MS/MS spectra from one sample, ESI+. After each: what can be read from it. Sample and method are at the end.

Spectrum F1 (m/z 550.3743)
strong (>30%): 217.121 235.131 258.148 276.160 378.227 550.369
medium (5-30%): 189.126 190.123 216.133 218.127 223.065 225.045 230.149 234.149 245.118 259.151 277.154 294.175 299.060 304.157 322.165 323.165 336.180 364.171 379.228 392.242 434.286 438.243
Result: Ion formula probably C31H52NO7+. A better scan would help confirm this. RT = 7.7 min.
Peaks:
  190.123 C12H16NO+
  217.121 C14H17O2+
  234.149 C14H20NO2+
  245.118 C15H17O3+
  258.148 C16H20NO2+
  276.160 C16H22NO3+
  322.165 C17H24NO5+
  336.180 C18H26NO5+
  378.227 C21H32NO5+
  392.242 C22H34NO5+
  550.369 C31H52NO7+ (precursor)

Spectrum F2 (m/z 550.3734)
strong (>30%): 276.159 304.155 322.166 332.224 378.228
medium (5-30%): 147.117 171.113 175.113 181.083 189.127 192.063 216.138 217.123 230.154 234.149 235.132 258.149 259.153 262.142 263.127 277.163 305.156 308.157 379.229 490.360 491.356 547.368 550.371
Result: Ion formula probably C31H52NO7+. A better scan would help confirm this. RT = 7.8 min.
Peaks:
  147.117 C11H15+
  189.127 C13H17O+
  216.138 C14H18NO+
  217.123 C14H17O2+
  230.154 C15H20NO+
  234.149 C14H20NO2+
  235.132 C14H19O3+
  258.149 C16H20NO2+
  263.127 C15H19O4+
  276.159 C16H22NO3+
  304.155 C17H22NO4+
  322.166 C17H24NO5+
  378.228 C21H32NO5+
  550.371 C31H52NO7+ (precursor)

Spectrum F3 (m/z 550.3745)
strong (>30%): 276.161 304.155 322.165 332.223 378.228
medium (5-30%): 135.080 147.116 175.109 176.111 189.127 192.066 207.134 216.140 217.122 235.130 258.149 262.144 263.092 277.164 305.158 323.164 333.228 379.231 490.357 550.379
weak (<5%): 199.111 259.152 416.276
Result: Ion formula probably C31H52NO7+. A better scan would help confirm this. RT = 7.8 min.
Peaks:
  135.080 C9H11O+
  147.116 C11H15+
  189.127 C13H17O+
  192.066 C10H10NO3+
  199.111 C14H15O+
  217.122 C14H17O2+
  258.149 C16H20NO2+
  262.144 C15H20NO3+
  263.092 C14H15O5+
  304.155 C17H22NO4+
  322.165 C17H24NO5+
  332.223 C20H30NO3+
  378.228 C21H32NO5+
  550.379 C31H52NO7+ (precursor)

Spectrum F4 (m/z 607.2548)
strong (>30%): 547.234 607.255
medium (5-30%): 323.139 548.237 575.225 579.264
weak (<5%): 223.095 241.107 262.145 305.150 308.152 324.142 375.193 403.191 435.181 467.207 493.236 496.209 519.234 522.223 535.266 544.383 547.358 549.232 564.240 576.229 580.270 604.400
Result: Ion formula probably C35H35N4O6+. A better scan would help confirm this. RT = 7.9 min.
Peaks:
  262.145 C15H20NO3+
  305.150 C16H21N2O4+
  323.139 C19H19N2O3+
  467.207 C28H27N4O3+
  547.234 C33H31N4O4+ (C2H4O2 lost)
  607.255 C35H35N4O6+ (precursor)

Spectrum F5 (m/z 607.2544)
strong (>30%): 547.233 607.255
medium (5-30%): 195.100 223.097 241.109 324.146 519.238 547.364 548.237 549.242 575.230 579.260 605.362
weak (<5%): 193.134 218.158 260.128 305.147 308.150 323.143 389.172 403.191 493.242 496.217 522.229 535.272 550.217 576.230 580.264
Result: Ion formula probably C35H35N4O6+. RT = 7.9 min.
Peaks:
  193.134 C11H17N2O+
  195.100 C9H13N3O2+•
  241.109 C13H13N4O+
  260.128 C15H18NO3+
  305.147 C11H21N4O6+
  308.150 C16H22NO5+
  323.143 C24H19O+
  324.146 C16H22NO6+
  519.238 C32H31N4O3+ (C3H4O3 lost)
  522.229 C33H32NO5+ (C2H3N3O lost)
  535.272 C33H35N4O3+ (C2O3 lost)
  547.233 C33H31N4O4+ (C2H4O2 lost)
  575.230 C34H31N4O5+ (CH4O lost)
  579.260 C34H35N4O5+ (CO lost)
  607.255 C35H35N4O6+ (precursor)

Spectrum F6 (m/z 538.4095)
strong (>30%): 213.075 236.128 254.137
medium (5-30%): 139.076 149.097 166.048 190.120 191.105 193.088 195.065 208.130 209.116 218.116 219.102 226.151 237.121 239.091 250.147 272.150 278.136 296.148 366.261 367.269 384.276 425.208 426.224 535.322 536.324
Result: Ion formula probably C31H56NO6+. Another ion of the same compound would help confirm this. RT = 7.9 min.
Peaks:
  139.076 C8H11O2+
  149.097 C10H13O+
  195.065 C10H11O4+
  209.116 C12H17O3+
  213.075 C10H13O5+
  219.102 C13H15O3+
  236.128 C13H18NO3+
  239.091 C12H15O5+
  272.150 C13H22NO5+
  296.148 C15H22NO5+
  384.276 C21H38NO5+

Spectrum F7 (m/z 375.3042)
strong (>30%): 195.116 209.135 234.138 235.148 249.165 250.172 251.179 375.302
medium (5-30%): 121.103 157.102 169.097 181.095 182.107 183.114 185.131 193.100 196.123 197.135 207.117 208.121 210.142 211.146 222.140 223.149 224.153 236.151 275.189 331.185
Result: Ion formula probably C28H39+. A better scan would help confirm this. RT = 8.0 min

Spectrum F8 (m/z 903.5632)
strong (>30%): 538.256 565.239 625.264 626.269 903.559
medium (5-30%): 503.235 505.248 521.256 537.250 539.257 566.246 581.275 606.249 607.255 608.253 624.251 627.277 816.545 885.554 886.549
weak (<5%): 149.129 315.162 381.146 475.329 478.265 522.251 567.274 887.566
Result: Ion formula probably C55H75N4O7+. The call may need more than this one scan. RT = 8.1 min.
Peaks:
  503.235 C33H31N2O3+
  505.248 C33H33N2O3+
  521.256 C32H33N4O3+
  537.250 C32H33N4O4+
  581.275 C34H37N4O5+
  606.249 C37H36NO7+
  607.255 C35H35N4O6+
  608.253 C36H36N2O7+•
  625.264 C35H37N4O7+
  885.554 C55H73N4O6+ (H2O lost)
Candidates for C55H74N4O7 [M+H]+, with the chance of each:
  C=Cc1c(C)c2cc3nc(c4c5nc(cc6[nH]c(cc1[nH]2)c(C)c6CC)C(C)=C5C(=O)OC4(O)C(=O)OC)C(CCC(=O)OCC=C(C)CCCC(C)CCCC(C)CCCC(C)C)C3C, p=0.11
  none of these, p=0.89

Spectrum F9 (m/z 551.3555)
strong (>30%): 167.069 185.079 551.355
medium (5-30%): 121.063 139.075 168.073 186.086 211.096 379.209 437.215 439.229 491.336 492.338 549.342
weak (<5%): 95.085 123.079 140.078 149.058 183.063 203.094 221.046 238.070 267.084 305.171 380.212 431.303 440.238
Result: C29H52NaO8+; most likely C29H52O8 as [M+Na]+. No structure assigned. RT = 8.1 min.
Peaks:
  121.063 C6H10NaO+
  139.075 C8H11O2+
  167.069 C7H12NaO3+
  183.063 C7H12NaO4+
  211.096 C11H15O4+
  267.084 C11H16NaO6+
  305.171 C16H26NaO4+
  379.209 C19H32NaO6+
  437.215 C21H34NaO8+
  439.229 C21H36NaO8+
  551.355 C29H52NaO8+ (precursor)

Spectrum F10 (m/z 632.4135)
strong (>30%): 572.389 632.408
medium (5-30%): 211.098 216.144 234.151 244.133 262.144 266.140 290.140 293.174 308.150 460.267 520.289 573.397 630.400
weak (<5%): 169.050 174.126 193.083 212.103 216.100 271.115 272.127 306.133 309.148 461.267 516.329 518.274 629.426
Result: Formula: undetermined. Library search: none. RT = 8.1 min

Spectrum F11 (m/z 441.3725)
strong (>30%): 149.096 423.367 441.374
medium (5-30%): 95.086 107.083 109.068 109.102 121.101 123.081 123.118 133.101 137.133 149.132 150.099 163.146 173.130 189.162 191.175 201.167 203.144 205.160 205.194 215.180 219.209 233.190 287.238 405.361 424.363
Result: Ion formula C30H49O2+; adduct and structure open. A better scan would help confirm this. RT = 8.2 min

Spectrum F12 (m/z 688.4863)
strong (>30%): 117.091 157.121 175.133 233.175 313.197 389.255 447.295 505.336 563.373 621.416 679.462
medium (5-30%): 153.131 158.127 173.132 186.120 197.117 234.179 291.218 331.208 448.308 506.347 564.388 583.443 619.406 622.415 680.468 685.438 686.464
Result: Fragments with one fitting formula: 173.132 C13H17+, 117.091 C6H13O2+. Formula: undetermined. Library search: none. RT = 8.2 min

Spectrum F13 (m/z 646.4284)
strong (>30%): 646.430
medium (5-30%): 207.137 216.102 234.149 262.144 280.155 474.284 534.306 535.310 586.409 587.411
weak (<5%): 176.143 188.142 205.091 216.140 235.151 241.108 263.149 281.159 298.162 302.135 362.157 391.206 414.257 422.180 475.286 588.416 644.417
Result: Ion formula probably C35H61NNaO8+. A better scan would help confirm this. RT = 8.2 min.
Peaks:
  176.143 C12H18N+
  188.142 C13H18N+
  207.137 C13H19O2+
  216.102 C13H14NO2+
  234.149 C14H20NO2+
  241.108 C12H17O5+
  262.144 C15H20NO3+
  280.155 C15H22NO4+
  298.162 C13H25NNaO5+
  302.135 C15H21NNaO4+
  362.157 C17H25NNaO6+
  422.180 C19H29NNaO8+
  474.284 C25H41NNaO6+
  534.306 C27H45NNaO8+
  646.430 C35H61NNaO8+ (precursor)

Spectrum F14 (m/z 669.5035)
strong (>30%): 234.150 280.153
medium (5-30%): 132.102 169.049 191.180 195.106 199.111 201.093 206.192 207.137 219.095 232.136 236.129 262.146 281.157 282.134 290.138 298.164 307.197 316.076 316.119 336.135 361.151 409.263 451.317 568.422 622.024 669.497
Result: Fragments with one fitting formula: 132.102 C6H14NO2+. Formula: undetermined. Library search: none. RT = 8.2 min

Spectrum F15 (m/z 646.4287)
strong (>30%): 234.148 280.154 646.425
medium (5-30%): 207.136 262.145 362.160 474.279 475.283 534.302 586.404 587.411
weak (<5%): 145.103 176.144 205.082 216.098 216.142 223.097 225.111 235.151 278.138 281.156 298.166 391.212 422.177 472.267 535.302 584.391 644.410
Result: C35H61NNaO8+; most likely C35H61NO8 as [M+Na]+. No structure assigned. A better scan would help confirm this. RT = 8.3 min.
Peaks:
  176.144 C12H18N+
  205.082 C10H14NaO3+
  207.136 C11H20NaO2+
  216.098 C11H15NNaO2+
  223.097 C12H15O4+
  225.111 C10H18NaO4+
  234.148 C14H20NO2+
  262.145 C15H20NO3+
  278.138 C15H20NO4+
  280.154 C15H22NO4+
  298.166 C15H24NO5+
  391.212 C22H31O6+
  422.177 C19H29NNaO8+
  472.267 C25H39NNaO6+
  534.302 C27H45NNaO8+
  584.391 C33H55NNaO6+ (C2H6O2 lost)
  646.425 C35H61NNaO8+ (precursor)

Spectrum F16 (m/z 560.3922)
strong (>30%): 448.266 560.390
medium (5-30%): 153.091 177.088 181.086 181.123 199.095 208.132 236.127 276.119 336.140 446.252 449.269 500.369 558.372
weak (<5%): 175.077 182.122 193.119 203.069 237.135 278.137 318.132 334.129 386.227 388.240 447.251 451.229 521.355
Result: C31H55NNaO6+; most likely C31H55NO6 as [M+Na]+. No structure assigned. A better scan would help confirm this. RT = 8.3 min.
Peaks:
  153.091 C9H13O2+
  177.088 C9H14NaO2+
  181.086 C10H13O3+
  181.123 C11H17O2+
  193.119 C10H18NaO2+
  199.095 C10H15O4+
  208.132 C12H18NO2+
  236.127 C13H18NO3+
  237.135 C13H19NO3+•
  276.119 C13H19NNaO4+
  278.137 C13H21NNaO4+
  318.132 C15H21NNaO5+
  336.140 C15H23NNaO6+
  446.252 C23H37NNaO6+
  448.266 C23H39NNaO6+
  500.369 C29H51NNaO4+ (C2H4O2 lost)
  560.390 C31H55NNaO6+ (precursor)

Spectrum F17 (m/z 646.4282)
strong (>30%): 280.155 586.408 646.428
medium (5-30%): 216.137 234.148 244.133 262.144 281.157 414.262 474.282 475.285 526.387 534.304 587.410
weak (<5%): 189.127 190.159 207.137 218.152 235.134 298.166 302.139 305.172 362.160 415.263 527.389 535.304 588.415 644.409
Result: C35H61NNaO8+; most likely C35H61NO8 as [M+Na]+. No structure assigned. RT = 8.3 min.
Peaks:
  189.127 C13H17O+
  190.159 C13H20N+
  207.137 C13H19O2+
  218.152 C12H21NNaO+
  234.148 C14H20NO2+
  235.134 C14H19O3+
  244.133 C15H18NO2+
  262.144 C15H20NO3+
  280.155 C15H22NO4+
  298.166 C15H24NO5+
  302.139 C17H20NO4+
  305.172 C16H26NaO4+
  414.262 C23H37NNaO4+
  474.282 C25H41NNaO6+
  534.304 C27H45NNaO8+
  586.408 C33H57NNaO6+ (C2H4O2 lost)
  646.428 C35H61NNaO8+ (precursor)

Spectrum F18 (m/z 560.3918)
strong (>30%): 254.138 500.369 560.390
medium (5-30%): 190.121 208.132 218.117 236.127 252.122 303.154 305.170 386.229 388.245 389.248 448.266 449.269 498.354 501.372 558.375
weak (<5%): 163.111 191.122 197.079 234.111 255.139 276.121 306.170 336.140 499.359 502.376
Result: C31H55NNaO6+; most likely C31H55NO6 as [M+Na]+. No structure assigned. RT = 8.3 min.
Peaks:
  163.111 C11H15O+
  190.121 C10H17NNaO+
  218.117 C13H16NO2+
  234.111 C11H17NNaO3+
  236.127 C11H19NNaO3+
  252.122 C13H18NO4+
  254.138 C13H20NO4+
  276.121 C13H19NNaO4+
  306.170 C17H24NO4+
  336.140 C15H23NNaO6+
  386.229 C21H33NNaO4+
  388.245 C21H35NNaO4+
  448.266 C23H39NNaO6+
  498.354 C29H49NNaO4+ (C2H6O2 lost)
  500.369 C29H51NNaO4+ (C2H4O2 lost)
  560.390 C31H55NNaO6+ (precursor)

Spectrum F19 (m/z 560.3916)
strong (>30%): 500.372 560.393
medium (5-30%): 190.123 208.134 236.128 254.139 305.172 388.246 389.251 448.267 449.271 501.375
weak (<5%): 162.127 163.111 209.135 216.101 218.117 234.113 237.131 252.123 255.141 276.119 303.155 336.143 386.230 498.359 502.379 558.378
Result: C31H55NNaO6+; most likely C31H55NO6 as [M+Na]+. No structure assigned. RT = 8.4 min.
Peaks:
  162.127 C11H16N+
  163.111 C11H15O+
  190.123 C12H16NO+
  208.134 C12H18NO2+
  216.101 C13H14NO2+
  218.117 C13H16NO2+
  234.113 C13H16NO3+
  236.128 C13H18NO3+
  252.123 C13H18NO4+
  254.139 C13H20NO4+
  276.119 C13H19NNaO4+
  303.155 C16H24NaO4+
  305.172 C16H26NaO4+
  336.143 C15H23NNaO6+
  386.230 C21H33NNaO4+
  388.246 C21H35NNaO4+
  448.267 C23H39NNaO6+
  560.393 C31H55NNaO6+ (precursor)

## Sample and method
Species: Atta texana
MS platform: maXis
Method: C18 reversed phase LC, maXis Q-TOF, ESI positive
Material: fungus garden
Setting: fungus garden layer D
Extract: dichloromethane-methanol (2:1)
Data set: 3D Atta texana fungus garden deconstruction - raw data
